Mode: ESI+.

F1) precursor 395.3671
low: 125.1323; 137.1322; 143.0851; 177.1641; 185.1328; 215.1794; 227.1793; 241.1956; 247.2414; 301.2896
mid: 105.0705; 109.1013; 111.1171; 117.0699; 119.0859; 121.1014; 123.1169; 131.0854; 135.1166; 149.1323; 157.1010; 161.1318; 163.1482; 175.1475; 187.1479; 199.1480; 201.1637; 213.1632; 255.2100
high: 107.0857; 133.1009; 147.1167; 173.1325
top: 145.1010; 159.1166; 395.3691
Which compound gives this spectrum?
By mass alone: 173.1325 C13H17+, 163.1482 C12H19+, 161.1318 C12H17+, 159.1166 C12H15+, 157.1010 C12H13+, 149.1323 C11H17+, 147.1167 C11H15+, 145.1010 C11H13+, 143.0851 C11H11+, 137.1322 C10H17+, 135.1166 C10H15+, 133.1009 C10H13+, 131.0854 C10H11+, 125.1323 C9H17+, 123.1169 C9H15+, 119.0859 C9H11+, 117.0699 C9H9+, 111.1171 C8H15+, 109.1013 C8H13+, 107.0857 C8H11+, 105.0705 C8H9+. Observed at 7.8 min.

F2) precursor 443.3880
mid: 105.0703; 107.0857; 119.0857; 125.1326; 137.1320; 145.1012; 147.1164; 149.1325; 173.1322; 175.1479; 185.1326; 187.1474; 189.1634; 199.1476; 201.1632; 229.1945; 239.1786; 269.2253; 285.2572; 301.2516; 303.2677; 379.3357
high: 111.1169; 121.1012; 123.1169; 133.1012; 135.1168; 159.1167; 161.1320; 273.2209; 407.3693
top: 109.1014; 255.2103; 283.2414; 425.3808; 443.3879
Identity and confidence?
By mass alone: 173.1322 C13H17+, 161.1320 C12H17+, 159.1167 C12H15+, 149.1325 C11H17+, 147.1164 C11H15+, 145.1012 C11H13+, 137.1320 C10H17+, 135.1168 C10H15+, 133.1012 C10H13+, 125.1326 C9H17+, 123.1169 C9H15+, 119.0857 C9H11+, 111.1169 C8H15+, 109.1014 C8H13+, 107.0857 C8H11+, 105.0703 C8H9+. Observed at 7.7 min.

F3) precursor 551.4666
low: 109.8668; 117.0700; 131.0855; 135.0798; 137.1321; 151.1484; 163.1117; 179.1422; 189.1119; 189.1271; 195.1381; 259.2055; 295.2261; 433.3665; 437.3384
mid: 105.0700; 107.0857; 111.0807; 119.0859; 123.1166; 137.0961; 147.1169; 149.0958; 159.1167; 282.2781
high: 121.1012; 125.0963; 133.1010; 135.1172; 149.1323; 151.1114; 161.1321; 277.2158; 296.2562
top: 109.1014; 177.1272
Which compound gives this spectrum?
By mass alone: 161.1321 C12H17+, 159.1167 C12H15+, 151.1484 C11H19+, 149.1323 C11H17+, 147.1169 C11H15+, 137.1321 C10H17+, 137.0961 C9H13O+, 135.1172 C10H15+, 133.1010 C10H13+, 131.0855 C10H11+, 125.0963 C8H13O+, 123.1166 C9H15+, 119.0859 C9H11+, 117.0700 C9H9+, 111.0807 C7H11O+, 109.1014 C8H13+, 107.0857 C8H11+, 105.0700 C8H9+. Observed at 7.9 min.

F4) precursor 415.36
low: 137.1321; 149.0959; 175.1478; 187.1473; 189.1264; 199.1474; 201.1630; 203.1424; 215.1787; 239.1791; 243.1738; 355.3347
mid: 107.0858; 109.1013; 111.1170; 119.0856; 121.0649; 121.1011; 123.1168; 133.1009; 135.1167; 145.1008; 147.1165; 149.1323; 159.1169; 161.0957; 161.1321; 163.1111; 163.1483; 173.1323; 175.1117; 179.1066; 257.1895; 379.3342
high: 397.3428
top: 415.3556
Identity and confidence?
By mass alone: 173.1323 C13H17+, 163.1483 C12H19+, 161.1321 C12H17+, 159.1169 C12H15+, 149.1323 C11H17+, 147.1165 C11H15+, 145.1008 C11H13+, 137.1321 C10H17+, 135.1167 C10H15+, 133.1009 C10H13+, 123.1168 C9H15+, 121.0649 C8H9O+, 119.0856 C9H11+, 111.1170 C8H15+, 109.1013 C8H13+, 107.0858 C8H11+. Observed at 7.7 min.

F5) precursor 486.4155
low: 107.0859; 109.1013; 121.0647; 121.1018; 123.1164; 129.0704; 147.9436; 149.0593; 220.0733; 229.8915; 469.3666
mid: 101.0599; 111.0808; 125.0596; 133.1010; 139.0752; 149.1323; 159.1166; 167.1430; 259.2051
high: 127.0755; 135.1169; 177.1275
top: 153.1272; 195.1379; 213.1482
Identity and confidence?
By mass alone: 159.1166 C12H15+, 149.1323 C11H17+, 135.1169 C10H15+, 133.1010 C10H13+, 127.0755 C7H11O2+, 123.1164 C9H15+, 111.0808 C7H11O+, 101.0599 C5H9O2+. Observed at 7.7 min.

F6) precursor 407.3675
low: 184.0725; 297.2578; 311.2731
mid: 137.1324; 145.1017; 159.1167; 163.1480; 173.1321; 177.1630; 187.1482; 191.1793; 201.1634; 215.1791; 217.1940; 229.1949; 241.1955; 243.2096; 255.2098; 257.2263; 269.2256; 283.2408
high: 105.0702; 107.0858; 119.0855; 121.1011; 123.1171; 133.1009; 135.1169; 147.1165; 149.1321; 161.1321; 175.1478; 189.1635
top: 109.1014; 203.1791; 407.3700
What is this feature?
By mass alone: 173.1321 C13H17+, 163.1480 C12H19+, 161.1321 C12H17+, 159.1167 C12H15+, 149.1321 C11H17+, 147.1165 C11H15+, 145.1017 C11H13+, 137.1324 C10H17+, 135.1169 C10H15+, 133.1009 C10H13+, 123.1171 C9H15+, 119.0855 C9H11+, 109.1014 C8H13+, 107.0858 C8H11+, 105.0702 C8H9+. Observed at 7.7 min.

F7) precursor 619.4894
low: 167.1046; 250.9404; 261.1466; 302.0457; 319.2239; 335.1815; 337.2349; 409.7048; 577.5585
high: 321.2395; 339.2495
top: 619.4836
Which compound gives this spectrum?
No confident match or formula. Observed at 7.9 min.

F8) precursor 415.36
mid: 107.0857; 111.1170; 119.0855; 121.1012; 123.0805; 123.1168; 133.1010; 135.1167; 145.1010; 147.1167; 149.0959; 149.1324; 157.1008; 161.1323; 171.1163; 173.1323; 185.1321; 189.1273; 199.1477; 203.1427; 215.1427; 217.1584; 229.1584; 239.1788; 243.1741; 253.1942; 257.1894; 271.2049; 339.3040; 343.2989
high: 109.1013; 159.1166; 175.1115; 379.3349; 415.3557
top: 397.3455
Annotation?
By mass alone: 173.1323 C13H17+, 171.1163 C13H15+, 161.1323 C12H17+, 159.1166 C12H15+, 157.1008 C12H13+, 149.1324 C11H17+, 147.1167 C11H15+, 145.1010 C11H13+, 135.1167 C10H15+, 133.1010 C10H13+, 123.1168 C9H15+, 123.0805 C8H11O+, 119.0855 C9H11+, 111.1170 C8H15+, 109.1013 C8H13+, 107.0857 C8H11+. Observed at 7.8 min.

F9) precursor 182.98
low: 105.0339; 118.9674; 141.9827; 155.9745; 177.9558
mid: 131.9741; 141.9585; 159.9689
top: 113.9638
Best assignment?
Reads as inorganic or metal-containing ion. Observed at 7.9 min.

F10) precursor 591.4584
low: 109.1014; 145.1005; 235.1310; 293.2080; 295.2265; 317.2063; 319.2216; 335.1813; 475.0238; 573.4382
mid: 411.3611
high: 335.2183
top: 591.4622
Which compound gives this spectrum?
No confident match or formula. Observed at 7.7 min.

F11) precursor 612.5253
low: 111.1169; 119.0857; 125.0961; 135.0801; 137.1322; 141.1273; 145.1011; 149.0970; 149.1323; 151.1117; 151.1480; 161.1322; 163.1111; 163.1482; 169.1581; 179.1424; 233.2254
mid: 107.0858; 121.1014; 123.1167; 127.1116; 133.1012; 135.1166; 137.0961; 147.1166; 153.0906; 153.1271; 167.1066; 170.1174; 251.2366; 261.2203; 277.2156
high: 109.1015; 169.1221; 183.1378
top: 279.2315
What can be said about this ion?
By mass alone: 163.1482 C12H19+, 161.1322 C12H17+, 151.1480 C11H19+, 149.1323 C11H17+, 147.1166 C11H15+, 145.1011 C11H13+, 137.1322 C10H17+, 137.0961 C9H13O+, 135.1166 C10H15+, 133.1012 C10H13+, 123.1167 C9H15+, 119.0857 C9H11+, 111.1169 C8H15+, 109.1015 C8H13+, 107.0858 C8H11+. Observed at 7.7 min.

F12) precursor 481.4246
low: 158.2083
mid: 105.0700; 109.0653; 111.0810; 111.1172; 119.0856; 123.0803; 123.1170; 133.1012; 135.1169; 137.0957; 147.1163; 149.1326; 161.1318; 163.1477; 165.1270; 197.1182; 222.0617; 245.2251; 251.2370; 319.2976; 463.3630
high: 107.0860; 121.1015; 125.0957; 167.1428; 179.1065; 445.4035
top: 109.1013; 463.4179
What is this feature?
By mass alone: 163.1477 C12H19+, 161.1318 C12H17+, 149.1326 C11H17+, 147.1163 C11H15+, 135.1169 C10H15+, 133.1012 C10H13+, 123.1170 C9H15+, 119.0856 C9H11+, 111.1172 C8H15+, 111.0810 C7H11O+, 109.1013 C8H13+, 109.0653 C7H9O+, 107.0860 C8H11+, 105.0700 C8H9+. Observed at 7.8 min.

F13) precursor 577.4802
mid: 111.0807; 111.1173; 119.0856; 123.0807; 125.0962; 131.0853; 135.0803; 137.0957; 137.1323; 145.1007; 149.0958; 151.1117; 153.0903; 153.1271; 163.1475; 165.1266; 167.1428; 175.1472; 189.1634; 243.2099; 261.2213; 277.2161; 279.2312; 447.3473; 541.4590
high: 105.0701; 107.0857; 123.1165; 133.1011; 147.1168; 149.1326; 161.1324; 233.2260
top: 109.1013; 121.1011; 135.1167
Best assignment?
By mass alone: 163.1475 C12H19+, 161.1324 C12H17+, 149.1326 C11H17+, 147.1168 C11H15+, 145.1007 C11H13+, 137.1323 C10H17+, 135.1167 C10H15+, 133.1011 C10H13+, 131.0853 C10H11+, 125.0962 C8H13O+, 123.1165 C9H15+, 123.0807 C8H11O+, 119.0856 C9H11+, 111.1173 C8H15+, 111.0807 C7H11O+, 109.1013 C8H13+, 107.0857 C8H11+, 105.0701 C8H9+. Observed at 7.8 min.

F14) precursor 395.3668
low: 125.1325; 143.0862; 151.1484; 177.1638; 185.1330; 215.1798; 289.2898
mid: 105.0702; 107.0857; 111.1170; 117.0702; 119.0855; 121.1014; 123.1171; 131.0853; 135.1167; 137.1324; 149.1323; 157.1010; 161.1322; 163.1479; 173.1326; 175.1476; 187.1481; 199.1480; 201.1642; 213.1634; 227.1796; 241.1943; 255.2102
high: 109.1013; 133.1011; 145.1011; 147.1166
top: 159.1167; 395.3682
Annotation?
By mass alone: 173.1326 C13H17+, 163.1479 C12H19+, 161.1322 C12H17+, 159.1167 C12H15+, 157.1010 C12H13+, 151.1484 C11H19+, 149.1323 C11H17+, 147.1166 C11H15+, 145.1011 C11H13+, 143.0862 C11H11+, 137.1324 C10H17+, 135.1167 C10H15+, 133.1011 C10H13+, 131.0853 C10H11+, 125.1325 C9H17+, 123.1171 C9H15+, 119.0855 C9H11+, 117.0702 C9H9+, 111.1170 C8H15+, 109.1013 C8H13+, 107.0857 C8H11+, 105.0702 C8H9+. Observed at 7.9 min.

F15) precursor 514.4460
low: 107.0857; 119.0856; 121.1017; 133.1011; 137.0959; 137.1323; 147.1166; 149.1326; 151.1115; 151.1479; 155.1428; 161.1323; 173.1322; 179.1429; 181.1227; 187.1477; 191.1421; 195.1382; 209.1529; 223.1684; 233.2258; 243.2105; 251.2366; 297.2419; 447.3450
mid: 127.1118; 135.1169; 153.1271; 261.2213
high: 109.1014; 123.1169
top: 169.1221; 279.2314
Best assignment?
By mass alone: 173.1322 C13H17+, 137.1323 C10H17+, 135.1169 C10H15+, 127.1118 C8H15O+, 123.1169 C9H15+, 109.1014 C8H13+. Observed at 7.9 min.

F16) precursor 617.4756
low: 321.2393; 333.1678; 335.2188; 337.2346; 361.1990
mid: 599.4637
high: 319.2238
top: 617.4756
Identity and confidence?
No confident match or formula. Observed at 7.7 min.

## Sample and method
Listed for the study as a whole: Homo sapiens, Felis catus
Mass spectrometer: qExactive
Sample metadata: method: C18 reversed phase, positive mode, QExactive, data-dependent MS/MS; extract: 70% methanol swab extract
Dataset: Fermentation Festival Samples GNPS
